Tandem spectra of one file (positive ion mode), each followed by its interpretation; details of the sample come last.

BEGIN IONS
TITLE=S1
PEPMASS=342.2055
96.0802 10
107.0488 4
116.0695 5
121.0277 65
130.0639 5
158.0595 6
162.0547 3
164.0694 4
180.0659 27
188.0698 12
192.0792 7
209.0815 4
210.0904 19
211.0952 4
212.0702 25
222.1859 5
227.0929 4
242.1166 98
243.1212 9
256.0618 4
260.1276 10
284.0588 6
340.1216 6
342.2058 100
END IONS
Tentative composition C21H28NO3+. Retention 5.4 min.
Annotated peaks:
m/z 342.2058 C21H28NO3+ precursor
m/z 260.1276 C15H18NO3+ (C6H10 lost)
m/z 242.1166 C15H16NO2+ (C6H12O lost)
m/z 212.0702 C13H10NO2+ (C8H18O lost)
m/z 210.0904 C14H12NO+ (C7H16O2 lost)
m/z 188.0698 C11H10NO2+ (C10H18O lost)
m/z 164.0694 C9H10NO2+ (C12H18O lost)
m/z 158.0595 C10H8NO+ (C11H20O2 lost)
m/z 130.0639 C9H8N+
m/z 121.0277 C7H5O2+
m/z 116.0695 C5H10NO2+
m/z 107.0488 C7H7O+
m/z 96.0802 C6H10N+

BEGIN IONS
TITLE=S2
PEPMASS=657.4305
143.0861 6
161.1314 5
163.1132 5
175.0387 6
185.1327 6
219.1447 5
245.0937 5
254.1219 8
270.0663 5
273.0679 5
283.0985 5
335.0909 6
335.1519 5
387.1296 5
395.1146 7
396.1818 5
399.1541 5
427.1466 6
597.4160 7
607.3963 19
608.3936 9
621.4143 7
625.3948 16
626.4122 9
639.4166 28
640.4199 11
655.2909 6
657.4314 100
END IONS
Small ions: 161.1314 C12H17+. No formula scored well. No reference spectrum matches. Retention 5.1 min.

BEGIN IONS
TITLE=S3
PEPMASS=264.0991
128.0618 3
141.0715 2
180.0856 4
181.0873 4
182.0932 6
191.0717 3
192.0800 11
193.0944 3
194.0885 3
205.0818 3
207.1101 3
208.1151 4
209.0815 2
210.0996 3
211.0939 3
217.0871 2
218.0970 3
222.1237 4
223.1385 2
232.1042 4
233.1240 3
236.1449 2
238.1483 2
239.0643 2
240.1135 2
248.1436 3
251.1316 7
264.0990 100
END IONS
Tentative composition C15H15NNaO2+. Retention 5.6 min.

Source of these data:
Source: Citrus sinensis
Instrument: maXis 4G
Preparation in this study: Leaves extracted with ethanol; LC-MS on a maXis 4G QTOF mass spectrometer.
Material: leaf
Method: maXis 4G LC-MS
Extract: ethanol
Data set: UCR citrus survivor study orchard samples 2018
